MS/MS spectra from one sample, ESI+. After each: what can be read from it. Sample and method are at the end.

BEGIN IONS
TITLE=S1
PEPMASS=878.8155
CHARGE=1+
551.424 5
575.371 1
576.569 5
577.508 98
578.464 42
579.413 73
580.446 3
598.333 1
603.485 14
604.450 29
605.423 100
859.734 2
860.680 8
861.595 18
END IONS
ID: Tentative composition C55H108NO6+. A better scan would help confirm this. Some main peaks are unassigned, so the spectrum may be mixed. Retention 1668 s.

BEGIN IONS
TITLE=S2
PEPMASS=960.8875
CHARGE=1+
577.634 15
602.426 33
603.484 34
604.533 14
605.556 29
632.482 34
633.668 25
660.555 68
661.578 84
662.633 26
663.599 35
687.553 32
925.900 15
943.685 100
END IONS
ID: Tentative composition C61H118NO6+. A better scan would help confirm this. Some main peaks are unassigned, so the spectrum may be mixed. Retention 1685 s.

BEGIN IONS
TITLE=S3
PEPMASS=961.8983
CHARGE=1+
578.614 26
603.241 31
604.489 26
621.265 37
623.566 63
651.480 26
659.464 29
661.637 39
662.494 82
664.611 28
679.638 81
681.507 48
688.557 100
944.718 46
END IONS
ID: Tentative composition C61H118NO6+. The selected precursor is its M+1 isotope peak. Retention 1754 s.

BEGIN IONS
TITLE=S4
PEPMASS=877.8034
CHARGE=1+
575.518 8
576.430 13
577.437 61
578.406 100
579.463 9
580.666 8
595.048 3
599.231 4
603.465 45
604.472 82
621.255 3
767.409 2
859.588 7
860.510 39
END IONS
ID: Tentative composition C55H106NO6+. The selected precursor is its M+1 isotope peak. Retention 1666 s.

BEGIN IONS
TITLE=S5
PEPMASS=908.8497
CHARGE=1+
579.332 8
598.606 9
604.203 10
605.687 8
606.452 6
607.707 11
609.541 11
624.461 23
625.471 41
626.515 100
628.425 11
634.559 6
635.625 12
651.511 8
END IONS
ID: Tentative composition C57H112NO6+. The selected precursor is its M+2 isotope peak. Retention 1679 s.

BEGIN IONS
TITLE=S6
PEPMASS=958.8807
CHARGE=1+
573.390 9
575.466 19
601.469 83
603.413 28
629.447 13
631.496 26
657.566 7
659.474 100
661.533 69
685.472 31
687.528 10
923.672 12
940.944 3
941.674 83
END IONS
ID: Tentative composition C61H116NO6+. A better scan would help confirm this. Some main peaks are unassigned, so the spectrum may be mixed. Retention 1735 s.

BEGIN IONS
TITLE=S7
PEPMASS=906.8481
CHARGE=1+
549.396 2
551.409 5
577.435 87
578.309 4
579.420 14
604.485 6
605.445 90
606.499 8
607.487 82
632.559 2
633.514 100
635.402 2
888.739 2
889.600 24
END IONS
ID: Tentative composition C57H112NO6+. A better scan would help confirm this. Some main peaks are unassigned, so the spectrum may be mixed. Retention 1689 s.

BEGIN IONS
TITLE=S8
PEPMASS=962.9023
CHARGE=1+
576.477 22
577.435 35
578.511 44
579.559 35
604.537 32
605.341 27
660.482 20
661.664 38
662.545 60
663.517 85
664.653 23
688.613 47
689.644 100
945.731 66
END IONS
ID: Tentative composition C61H120NO6+. Some main peaks are unassigned, so the spectrum may be mixed. Retention 1765 s.

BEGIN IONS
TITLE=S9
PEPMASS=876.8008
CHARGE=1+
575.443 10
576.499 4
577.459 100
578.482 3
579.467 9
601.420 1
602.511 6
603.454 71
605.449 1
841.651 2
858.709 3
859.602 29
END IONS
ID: Tentative composition C55H106NO6+. A better scan would help confirm this. Some main peaks are unassigned, so the spectrum may be mixed. Retention 1678 s.

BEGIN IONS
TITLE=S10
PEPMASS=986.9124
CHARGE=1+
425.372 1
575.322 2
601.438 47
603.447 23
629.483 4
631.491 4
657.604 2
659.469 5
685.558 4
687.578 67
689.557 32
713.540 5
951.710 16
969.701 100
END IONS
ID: Tentative composition C63H120NO6+. Some main peaks are unassigned, so the spectrum may be mixed. Retention 1783 s.

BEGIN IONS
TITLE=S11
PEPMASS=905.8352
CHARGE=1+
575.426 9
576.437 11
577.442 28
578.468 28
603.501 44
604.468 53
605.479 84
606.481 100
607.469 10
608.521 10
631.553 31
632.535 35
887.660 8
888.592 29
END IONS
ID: Tentative composition C57H110NO6+. The selected precursor is its M+1 isotope peak. Retention 1640 s.

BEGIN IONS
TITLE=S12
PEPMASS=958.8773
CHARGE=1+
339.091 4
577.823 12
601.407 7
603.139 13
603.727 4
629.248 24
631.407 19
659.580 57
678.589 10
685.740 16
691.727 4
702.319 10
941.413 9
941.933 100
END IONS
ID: Tentative composition C61H116NO6+. A better scan would help confirm this. Some main peaks are unassigned, so the spectrum may be mixed. Retention 1664 s.

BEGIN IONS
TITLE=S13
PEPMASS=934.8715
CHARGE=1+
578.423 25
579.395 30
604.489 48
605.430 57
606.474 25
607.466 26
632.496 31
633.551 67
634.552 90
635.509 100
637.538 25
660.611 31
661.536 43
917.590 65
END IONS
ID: Tentative composition C59H114NO6+. The selected precursor is its M+2 isotope peak. Retention 1680 s.

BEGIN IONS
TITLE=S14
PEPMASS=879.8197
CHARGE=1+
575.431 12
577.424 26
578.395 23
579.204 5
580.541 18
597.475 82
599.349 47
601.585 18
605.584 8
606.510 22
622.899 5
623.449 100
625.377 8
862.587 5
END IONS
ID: Tentative composition C55H108NO6+. The selected precursor is its M+1 isotope peak. Retention 1669 s.

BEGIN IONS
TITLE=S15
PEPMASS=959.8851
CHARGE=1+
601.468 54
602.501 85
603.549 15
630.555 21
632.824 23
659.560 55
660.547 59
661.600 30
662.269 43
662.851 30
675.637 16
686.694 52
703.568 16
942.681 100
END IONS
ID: Tentative composition C61H116NO6+. The selected precursor is its M+1 isotope peak. Retention 1746 s.

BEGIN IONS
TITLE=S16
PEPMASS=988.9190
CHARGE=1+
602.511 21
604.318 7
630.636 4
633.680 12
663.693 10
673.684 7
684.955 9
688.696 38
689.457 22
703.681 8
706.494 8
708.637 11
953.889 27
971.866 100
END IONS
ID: Tentative composition C63H120NO6+. The selected precursor is its M+2 isotope peak. Retention 1761 s.

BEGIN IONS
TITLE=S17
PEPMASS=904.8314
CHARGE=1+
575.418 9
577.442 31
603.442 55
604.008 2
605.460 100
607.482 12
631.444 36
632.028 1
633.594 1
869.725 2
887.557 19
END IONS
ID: Tentative composition C57H110NO6+. Some main peaks are unassigned, so the spectrum may be mixed. Retention 1639 s.

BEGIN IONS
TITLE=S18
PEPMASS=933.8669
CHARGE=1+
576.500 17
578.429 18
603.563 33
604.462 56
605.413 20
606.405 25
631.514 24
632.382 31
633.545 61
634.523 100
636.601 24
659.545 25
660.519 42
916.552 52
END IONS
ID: Tentative composition C59H114NO6+. The selected precursor is its M+1 isotope peak. Retention 1693 s.

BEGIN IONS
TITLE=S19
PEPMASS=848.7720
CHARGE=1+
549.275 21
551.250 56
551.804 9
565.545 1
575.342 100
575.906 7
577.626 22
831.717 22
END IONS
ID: Tentative composition C53H102NO6+. Some main peaks are unassigned, so the spectrum may be mixed. Retention 1661 s.

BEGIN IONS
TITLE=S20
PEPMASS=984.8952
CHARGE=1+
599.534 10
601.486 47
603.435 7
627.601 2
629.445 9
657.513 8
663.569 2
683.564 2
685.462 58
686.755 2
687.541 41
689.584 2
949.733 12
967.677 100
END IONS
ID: Tentative composition C63H118NO6+. Some main peaks are unassigned, so the spectrum may be mixed. Retention 1676 s.

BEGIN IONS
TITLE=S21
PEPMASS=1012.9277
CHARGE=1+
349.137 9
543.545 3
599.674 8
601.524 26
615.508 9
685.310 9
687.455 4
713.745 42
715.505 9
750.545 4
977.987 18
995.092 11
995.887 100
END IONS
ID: Tentative composition C65H122NO6+. Retention 1788 s.

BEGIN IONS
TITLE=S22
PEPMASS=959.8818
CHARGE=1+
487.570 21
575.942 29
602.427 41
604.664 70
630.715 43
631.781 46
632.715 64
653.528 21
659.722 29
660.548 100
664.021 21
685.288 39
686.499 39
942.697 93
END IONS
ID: Tentative composition C61H116NO6+. The selected precursor is its M+1 isotope peak. Retention 1672 s.

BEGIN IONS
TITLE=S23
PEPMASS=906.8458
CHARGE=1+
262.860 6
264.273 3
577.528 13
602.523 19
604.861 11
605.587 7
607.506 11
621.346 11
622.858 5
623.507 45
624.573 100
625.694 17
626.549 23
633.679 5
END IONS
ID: Likely formula C57H108O6 ([M+NH4]+, ion C57H112NO6+). Retention 1760 s.

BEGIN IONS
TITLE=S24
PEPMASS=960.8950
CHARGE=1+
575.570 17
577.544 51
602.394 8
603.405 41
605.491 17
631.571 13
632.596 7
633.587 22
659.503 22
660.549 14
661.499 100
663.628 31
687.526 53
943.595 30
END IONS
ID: Tentative composition C61H118NO6+. Some main peaks are unassigned, so the spectrum may be mixed. Retention 1748 s.

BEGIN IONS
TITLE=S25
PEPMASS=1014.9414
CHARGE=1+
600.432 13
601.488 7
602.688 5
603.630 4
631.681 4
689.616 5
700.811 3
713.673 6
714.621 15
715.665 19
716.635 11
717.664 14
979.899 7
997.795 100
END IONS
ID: Tentative composition C65H124NO6+. Some main peaks are unassigned, so the spectrum may be mixed. Retention 1801 s.

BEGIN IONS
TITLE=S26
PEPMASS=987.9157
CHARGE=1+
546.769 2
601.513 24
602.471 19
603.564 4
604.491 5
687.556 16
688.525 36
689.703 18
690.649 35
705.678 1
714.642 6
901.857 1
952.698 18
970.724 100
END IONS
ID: Tentative composition C63H120NO6+. The selected precursor is its M+1 isotope peak. Retention 1819 s.

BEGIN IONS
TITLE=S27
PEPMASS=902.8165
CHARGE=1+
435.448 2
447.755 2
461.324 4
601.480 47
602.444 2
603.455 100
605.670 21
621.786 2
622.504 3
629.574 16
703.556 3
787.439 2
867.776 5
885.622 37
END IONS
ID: Composition C57H108NO6+; not identified further. Some main peaks are unassigned, so the spectrum may be mixed. Retention 1699 s.

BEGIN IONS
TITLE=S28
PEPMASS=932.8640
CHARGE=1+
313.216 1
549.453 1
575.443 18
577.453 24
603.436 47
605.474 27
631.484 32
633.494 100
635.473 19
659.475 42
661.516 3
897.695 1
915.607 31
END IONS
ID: Tentative composition C59H114NO6+. A better scan would help confirm this. Some main peaks are unassigned, so the spectrum may be mixed. Retention 1695 s.

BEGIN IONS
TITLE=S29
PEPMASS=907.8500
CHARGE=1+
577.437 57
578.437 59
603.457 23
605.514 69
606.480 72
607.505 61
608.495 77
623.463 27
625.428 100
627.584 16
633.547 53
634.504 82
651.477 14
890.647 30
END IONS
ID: Tentative composition C57H112NO6+. The selected precursor is its M+1 isotope peak. Retention 1689 s.

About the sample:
Species: Mus musculus
MS platform: LTQ-FT Thermo Scientific
Preparation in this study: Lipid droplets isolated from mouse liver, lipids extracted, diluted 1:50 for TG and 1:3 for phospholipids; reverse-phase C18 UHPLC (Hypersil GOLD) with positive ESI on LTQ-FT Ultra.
Genotype: wild type
Material: hepatocyte lipid droplets
Treatment: fasted, normal chow diet
Method: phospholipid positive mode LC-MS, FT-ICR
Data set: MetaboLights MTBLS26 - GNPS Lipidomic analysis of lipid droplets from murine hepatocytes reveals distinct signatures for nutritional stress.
